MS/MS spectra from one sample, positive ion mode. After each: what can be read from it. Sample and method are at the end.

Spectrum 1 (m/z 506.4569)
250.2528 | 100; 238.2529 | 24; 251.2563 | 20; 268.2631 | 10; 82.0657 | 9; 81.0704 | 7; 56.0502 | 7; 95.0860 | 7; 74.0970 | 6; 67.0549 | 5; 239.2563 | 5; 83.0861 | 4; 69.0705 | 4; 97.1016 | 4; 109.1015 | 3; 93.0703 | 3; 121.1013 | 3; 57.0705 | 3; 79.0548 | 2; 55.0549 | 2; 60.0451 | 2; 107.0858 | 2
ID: Probably Cer 32:2;O3, C32H61NO4, as [M+H-H2O]+. Retention 666 s.
Peak assignments: 56.0502: C3H6N+; 67.0549: C5H7+; 69.0705: C5H9+; 74.0970: C4H12N+; 81.0704: C6H9+; 82.0657: C5H8N+; 83.0861: C6H11+; 95.0860: C7H11+; 238.2529: C16H32N+; 250.2528: C17H32N+; 268.2631: C17H34NO+

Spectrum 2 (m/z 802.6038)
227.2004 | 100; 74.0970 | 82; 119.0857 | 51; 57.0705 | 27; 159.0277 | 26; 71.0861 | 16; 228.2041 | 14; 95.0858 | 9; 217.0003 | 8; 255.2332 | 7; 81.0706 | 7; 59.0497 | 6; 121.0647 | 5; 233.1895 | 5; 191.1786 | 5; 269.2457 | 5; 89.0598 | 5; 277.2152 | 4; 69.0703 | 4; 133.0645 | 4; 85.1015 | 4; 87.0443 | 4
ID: Ion formula C44H84NO11+; adduct and structure open. A better scan would help confirm this. Retention 666 s.
Peak assignments: 57.0705: C4H9+; 59.0497: C3H7O+; 69.0703: C5H9+; 71.0861: C5H11+; 81.0706: C6H9+; 85.1015: C6H13+; 95.0858: C7H11+; 119.0857: C9H11+; 121.0647: C8H9O+; 133.0645: C9H9O+; 227.2004: C14H27O2+; 233.1895: C16H25O+

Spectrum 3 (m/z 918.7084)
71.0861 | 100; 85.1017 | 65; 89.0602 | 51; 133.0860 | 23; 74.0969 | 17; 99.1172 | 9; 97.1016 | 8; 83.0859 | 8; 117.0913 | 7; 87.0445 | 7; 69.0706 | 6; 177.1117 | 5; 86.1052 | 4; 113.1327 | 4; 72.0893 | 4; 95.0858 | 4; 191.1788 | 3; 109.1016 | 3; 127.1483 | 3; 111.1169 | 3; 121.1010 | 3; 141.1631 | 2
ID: Fragments with one fitting formula: 117.0913 C6H13O2+, 99.1172 C7H15+, 97.1016 C7H13+, 89.0602 C4H9O2+, 87.0445 C4H7O2+, 85.1017 C6H13+, 83.0859 C6H11+, 74.0969 C4H12N+. Possible markers: 89.0602 (polyethylene glycol unit). Retention 667 s.

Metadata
Source given for the study: environmental samples
MS platform: Q Exactive HF
Preparation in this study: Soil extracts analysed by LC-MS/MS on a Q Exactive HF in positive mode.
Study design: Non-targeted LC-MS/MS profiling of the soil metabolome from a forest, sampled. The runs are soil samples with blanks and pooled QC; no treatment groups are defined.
Material: forest soil
Setting: forest
Method: positive mode LC-MS/MS, Q Exactive HF
Data set: Tuebingen Forest Soil Meta-Metabolome
Repository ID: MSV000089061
